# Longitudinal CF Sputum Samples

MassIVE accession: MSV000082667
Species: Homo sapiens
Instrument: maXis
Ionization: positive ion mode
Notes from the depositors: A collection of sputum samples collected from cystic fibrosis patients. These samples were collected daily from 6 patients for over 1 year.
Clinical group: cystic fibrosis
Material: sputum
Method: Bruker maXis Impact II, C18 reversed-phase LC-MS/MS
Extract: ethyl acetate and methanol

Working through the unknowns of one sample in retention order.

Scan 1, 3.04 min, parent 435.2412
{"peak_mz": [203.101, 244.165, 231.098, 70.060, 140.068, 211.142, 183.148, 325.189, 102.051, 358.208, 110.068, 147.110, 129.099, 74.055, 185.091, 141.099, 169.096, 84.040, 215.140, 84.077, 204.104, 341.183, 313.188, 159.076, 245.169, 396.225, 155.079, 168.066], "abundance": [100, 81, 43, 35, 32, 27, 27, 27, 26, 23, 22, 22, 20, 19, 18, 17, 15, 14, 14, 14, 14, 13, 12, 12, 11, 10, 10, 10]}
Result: Reads as magnesium adduct ion (MgC15H38N3O8Na+).

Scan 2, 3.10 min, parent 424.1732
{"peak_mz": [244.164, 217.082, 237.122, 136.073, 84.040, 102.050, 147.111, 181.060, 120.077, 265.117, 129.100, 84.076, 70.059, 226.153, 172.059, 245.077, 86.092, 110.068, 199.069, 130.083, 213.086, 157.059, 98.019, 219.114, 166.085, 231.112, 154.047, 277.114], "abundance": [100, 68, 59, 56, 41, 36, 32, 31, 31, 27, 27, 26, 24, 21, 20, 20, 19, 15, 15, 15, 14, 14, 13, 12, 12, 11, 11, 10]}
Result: Ion formula C19H26N3O8+; adduct and structure open. This scan alone may not settle the call.

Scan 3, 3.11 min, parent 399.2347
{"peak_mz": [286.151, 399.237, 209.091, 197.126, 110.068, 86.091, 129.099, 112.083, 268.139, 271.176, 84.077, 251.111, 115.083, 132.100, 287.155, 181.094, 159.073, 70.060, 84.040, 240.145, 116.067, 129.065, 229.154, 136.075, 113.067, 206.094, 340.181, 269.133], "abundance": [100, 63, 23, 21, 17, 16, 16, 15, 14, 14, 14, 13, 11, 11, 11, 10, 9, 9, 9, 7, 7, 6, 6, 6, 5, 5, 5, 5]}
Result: Likely formula C17H30N6O5 ([M+H]+, ion C17H31N6O5+). This scan alone may not settle the call.
Assigned peaks: 136.075 = C8H10NO+; 181.094 = C4H13N4O4+; 209.091 = C8H11N5O2+•; 229.154 = C11H21N2O3+; 240.145 = C10H18N5O2+; 251.111 = C6H15N6O5+; 271.176 = C12H23N4O3+; 286.151 = C11H20N5O4+; 399.237 = C17H31N6O5+ (precursor)

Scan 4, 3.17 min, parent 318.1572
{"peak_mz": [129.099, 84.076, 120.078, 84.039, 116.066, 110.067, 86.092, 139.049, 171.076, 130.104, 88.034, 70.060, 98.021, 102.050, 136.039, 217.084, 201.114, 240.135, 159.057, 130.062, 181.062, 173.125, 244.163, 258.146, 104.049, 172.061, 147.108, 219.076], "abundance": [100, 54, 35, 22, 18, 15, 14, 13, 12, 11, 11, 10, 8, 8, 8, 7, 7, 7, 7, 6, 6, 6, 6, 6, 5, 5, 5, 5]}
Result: Low-mass fragments fit 171.076 C7H11N2O3+, 104.049 C7H6N+.

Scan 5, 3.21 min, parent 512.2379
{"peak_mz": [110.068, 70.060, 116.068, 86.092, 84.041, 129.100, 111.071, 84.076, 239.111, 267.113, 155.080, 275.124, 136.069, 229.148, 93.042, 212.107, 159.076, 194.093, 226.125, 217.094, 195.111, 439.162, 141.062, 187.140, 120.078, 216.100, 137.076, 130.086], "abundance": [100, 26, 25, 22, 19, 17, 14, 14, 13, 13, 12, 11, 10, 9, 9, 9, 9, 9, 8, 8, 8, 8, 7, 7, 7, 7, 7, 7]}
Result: Not annotated.

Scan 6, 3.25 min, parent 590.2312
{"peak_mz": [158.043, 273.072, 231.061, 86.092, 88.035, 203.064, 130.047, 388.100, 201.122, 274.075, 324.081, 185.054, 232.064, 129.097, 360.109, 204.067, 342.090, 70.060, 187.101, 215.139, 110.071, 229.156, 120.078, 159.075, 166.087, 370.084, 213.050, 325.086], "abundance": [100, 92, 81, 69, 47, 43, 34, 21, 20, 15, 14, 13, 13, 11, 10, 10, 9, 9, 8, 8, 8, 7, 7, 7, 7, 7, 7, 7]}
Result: Likely formula C23H35N5O13 ([M+H]+, ion C23H36N5O13+). Likely class: Carboxylic acids and derivatives. This scan alone may not settle the call.
Ranked candidates for C23H35N5O13 [M+H]+: CCC(C)C(NC(=O)C(CC(=O)O)NC(=O)C(CC(=O)O)NC(=O)C(CC(=O)O)NC(C)=O)C(=O)NC(C)C(=O)O (in silico): 0.17; none of these: 0.83
Assigned peaks: 110.071 = C5H8N3+; 158.043 = C4H6N4O3+•; 166.087 = C9H12NO2+; 185.054 = C5H7N5O3+•; 213.050 = C8H9N2O5+; 215.139 = C10H19N2O3+; 231.061 = C8H11N2O6+; 273.072 = C10H13N2O7+; 324.081 = C13H14N3O7+; 342.090 = C8H16N5O10+; 370.084 = C9H16N5O11+

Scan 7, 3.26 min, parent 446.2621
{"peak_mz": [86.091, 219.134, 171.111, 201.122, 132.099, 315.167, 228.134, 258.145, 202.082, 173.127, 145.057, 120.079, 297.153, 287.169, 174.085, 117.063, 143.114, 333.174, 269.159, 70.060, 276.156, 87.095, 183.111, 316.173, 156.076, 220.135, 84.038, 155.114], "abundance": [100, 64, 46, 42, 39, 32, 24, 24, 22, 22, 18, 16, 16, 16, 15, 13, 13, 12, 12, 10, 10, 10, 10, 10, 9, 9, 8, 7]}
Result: Ion formula probably C19H36N5O7+.
Assigned peaks: 156.076 = C6H10N3O2+; 202.082 = C7H12N3O4+; 219.134 = C9H19N2O4+; 228.134 = C10H18N3O3+; 258.145 = C11H20N3O4+; 269.159 = C11H25O7+; 276.156 = C11H22N3O5+; 315.167 = C13H23N4O5+

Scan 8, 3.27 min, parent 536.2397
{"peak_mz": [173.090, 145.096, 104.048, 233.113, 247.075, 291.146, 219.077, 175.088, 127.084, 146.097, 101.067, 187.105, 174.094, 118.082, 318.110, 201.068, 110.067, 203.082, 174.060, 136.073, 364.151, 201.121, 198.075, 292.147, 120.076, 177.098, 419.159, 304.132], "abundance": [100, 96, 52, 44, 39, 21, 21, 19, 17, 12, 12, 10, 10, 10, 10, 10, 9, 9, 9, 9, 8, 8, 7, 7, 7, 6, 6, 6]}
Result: Ion formula probably C21H38N5O9S+.
Assigned peaks: 175.088 = C10H11N2O+; 177.098 = C5H13N4O3+; 203.082 = C11H11N2O2+; 219.077 = C11H11N2O3+; 233.113 = C9H17N2O5+; 291.146 = C14H19N4O3+; 304.132 = C12H22N3O4S+; 364.151 = C9H26N5O8S+; 419.159 = C16H27N4O7S+

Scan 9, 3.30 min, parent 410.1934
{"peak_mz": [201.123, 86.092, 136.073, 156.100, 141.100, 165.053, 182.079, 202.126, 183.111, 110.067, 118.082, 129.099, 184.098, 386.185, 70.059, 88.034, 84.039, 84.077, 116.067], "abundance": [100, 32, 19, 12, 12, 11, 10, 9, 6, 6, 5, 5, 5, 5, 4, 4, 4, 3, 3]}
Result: [M+H]+ of C19H27N3O7; a weak lead is Leu-Asp-Tyr, CC(C)CC(N)C(=O)NC(CC(=O)O)C(=O)NC(Cc1ccc(O)cc1)C(=O)O or something close to it. This scan alone may not settle the call.
Assigned peaks: 165.053 = C7H7N3O2+•; 184.098 = C9H14NO3+; 201.123 = C9H17N2O3+

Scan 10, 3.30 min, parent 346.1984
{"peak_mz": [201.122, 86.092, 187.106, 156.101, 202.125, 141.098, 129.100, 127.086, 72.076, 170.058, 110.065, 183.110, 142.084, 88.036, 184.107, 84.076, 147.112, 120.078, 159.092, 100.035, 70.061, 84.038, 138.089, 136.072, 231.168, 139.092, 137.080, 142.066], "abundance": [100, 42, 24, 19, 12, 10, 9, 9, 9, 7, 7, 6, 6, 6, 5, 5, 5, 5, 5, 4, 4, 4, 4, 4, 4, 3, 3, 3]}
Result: Ion formula C15H28N3O6+; adduct and structure open. This scan alone may not settle the call.

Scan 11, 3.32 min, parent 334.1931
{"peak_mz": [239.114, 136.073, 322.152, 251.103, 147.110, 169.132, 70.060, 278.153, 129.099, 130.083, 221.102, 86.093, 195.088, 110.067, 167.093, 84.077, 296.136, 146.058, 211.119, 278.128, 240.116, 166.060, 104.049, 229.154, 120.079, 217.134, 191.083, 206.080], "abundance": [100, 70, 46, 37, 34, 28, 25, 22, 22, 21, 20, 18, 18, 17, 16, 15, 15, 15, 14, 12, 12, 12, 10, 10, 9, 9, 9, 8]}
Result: Low-mass fragments fit 104.049 C7H6N+.

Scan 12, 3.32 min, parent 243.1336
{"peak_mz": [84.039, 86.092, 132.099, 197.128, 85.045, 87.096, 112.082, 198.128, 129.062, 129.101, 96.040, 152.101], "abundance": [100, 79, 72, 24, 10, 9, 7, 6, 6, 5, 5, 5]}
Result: Ion formula probably C11H19N2O4+. This scan alone may not settle the call. Some main peaks are unassigned, so the spectrum may be mixed.

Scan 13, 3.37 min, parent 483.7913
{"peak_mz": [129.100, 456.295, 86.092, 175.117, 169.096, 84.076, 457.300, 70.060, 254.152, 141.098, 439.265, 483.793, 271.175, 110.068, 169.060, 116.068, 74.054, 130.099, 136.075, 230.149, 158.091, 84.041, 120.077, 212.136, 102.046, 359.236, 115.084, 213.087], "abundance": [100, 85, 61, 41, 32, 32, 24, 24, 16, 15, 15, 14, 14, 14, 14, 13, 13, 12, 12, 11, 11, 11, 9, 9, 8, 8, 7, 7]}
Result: Unassigned.

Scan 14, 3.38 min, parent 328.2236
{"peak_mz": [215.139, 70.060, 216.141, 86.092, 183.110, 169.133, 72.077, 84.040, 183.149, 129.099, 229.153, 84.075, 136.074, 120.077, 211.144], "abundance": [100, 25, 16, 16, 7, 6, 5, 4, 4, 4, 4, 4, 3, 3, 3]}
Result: [M+H]+ of C16H29N3O4; a weak lead is Ile-Pro-Val, CCC(C)C(N)C(=O)N1CCCC1C(=O)NC(C(=O)O)C(C)C or something close to it.
Ranked candidates for C16H29N3O4 [M+H]+: Ile-Pro-Val, CCC(C)C(N)C(=O)N1CCCC1C(=O)NC(C(=O)O)C(C)C: 0.27; Leu-Pro-Val, CC(C)CC(N)C(=O)N1CCCC1C(=O)NC(C(=O)O)C(C)C: 0.13; none of these: 0.60
Assigned peaks: 169.133 = C9H17N2O+; 183.149 = C10H19N2O+; 215.139 = C10H19N2O3+

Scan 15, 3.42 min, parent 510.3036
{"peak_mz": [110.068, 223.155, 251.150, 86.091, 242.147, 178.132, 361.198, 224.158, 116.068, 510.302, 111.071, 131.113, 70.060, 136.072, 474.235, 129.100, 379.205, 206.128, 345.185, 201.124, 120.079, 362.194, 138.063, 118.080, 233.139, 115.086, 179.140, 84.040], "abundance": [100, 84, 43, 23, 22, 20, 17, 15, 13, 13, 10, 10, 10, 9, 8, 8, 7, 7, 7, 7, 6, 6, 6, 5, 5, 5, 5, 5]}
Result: Likely formula C23H39N7O6 ([M+H]+, ion C23H40N7O6+).
Assigned peaks: 136.072 = C3H10N3O3+; 179.140 = C7H19N2O3+; 201.124 = C9H17N2O3+; 206.128 = C11H16N3O+; 223.155 = C11H19N4O+; 251.150 = C12H19N4O2+; 361.198 = C17H25N6O3+; 362.194 = C16H24N7O3+; 510.302 = C23H40N7O6+ (precursor)

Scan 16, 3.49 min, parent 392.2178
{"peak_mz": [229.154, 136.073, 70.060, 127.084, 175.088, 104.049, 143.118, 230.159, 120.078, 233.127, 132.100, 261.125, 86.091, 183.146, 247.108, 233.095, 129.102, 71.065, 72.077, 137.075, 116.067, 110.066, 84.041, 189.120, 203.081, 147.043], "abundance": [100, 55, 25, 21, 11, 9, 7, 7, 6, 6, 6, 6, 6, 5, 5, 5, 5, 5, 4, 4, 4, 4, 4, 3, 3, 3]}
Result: [M+H]+ of C20H29N3O5; a weak lead is Tyr-Pro-Ile, CCC(C)C(NC(=O)C1CCCN1C(=O)C(N)Cc1ccc(O)cc1)C(=O)O or something close to it.
Ranked candidates for C20H29N3O5 [M+H]+: Tyr-Pro-Ile, CCC(C)C(NC(=O)C1CCCN1C(=O)C(N)Cc1ccc(O)cc1)C(=O)O: 0.10; Tyr-Pro-Leu, CC(C)CC(NC(=O)C1CCCN1C(=O)C(N)Cc1ccc(O)cc1)C(=O)O: 0.09; none of these: 0.81
Assigned peaks: 104.049 = C7H6N+; 143.118 = C7H15N2O+; 175.088 = C10H11N2O+; 229.154 = C11H21N2O3+; 247.108 = C13H15N2O3+

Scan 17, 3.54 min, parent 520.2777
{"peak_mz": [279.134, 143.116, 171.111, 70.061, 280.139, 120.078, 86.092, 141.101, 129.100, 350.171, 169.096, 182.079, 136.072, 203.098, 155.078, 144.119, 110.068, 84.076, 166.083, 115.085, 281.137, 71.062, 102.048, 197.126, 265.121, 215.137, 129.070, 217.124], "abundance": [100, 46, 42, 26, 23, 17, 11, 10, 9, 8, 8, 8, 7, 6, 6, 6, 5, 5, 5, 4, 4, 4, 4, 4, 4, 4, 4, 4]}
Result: Likely formula C25H37N5O7 ([M+H]+, ion C25H38N5O7+).
Assigned peaks: 136.072 = C3H10N3O3+; 169.096 = C8H13N2O2+; 279.134 = C14H19N2O4+; 350.171 = C17H24N3O5+

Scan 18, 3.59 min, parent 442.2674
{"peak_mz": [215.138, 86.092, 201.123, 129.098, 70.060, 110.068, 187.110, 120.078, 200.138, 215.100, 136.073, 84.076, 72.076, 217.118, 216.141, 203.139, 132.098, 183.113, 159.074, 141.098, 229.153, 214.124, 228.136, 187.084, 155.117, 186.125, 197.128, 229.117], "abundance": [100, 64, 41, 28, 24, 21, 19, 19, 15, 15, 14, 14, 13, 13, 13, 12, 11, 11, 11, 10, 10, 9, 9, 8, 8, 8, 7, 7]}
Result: Ion formula probably C20H36N5O6+.
Assigned peaks: 183.113 = C9H15N2O2+; 187.110 = C11H13N3+•; 201.123 = C9H17N2O3+; 203.139 = C9H19N2O3+; 214.124 = C14H16NO+; 217.118 = C9H17N2O4+

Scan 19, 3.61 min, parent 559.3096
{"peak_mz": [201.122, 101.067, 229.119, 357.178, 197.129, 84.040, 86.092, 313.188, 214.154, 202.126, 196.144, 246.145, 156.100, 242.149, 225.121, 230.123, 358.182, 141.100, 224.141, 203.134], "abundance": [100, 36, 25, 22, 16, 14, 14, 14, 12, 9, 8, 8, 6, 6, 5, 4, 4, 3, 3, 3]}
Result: Likely formula C24H42N6O9 ([M+H]+, ion C24H43N6O9+).
Ranked candidates for C24H42N6O9 [M+H]+: CC(C)CC(NC(=O)C(N)CC(=O)O)C(=O)NC(CCC(N)=O)C(=O)NC(CC(C)C)C(=O)NC(C)C(=O)O (in silico): 0.10; none of these: 0.90
Assigned peaks: 196.144 = C10H18N3O+; 197.129 = C10H17N2O2+; 229.119 = C10H17N2O4+; 242.149 = C11H20N3O3+; 246.145 = C10H20N3O4+; 357.178 = C15H25N4O6+
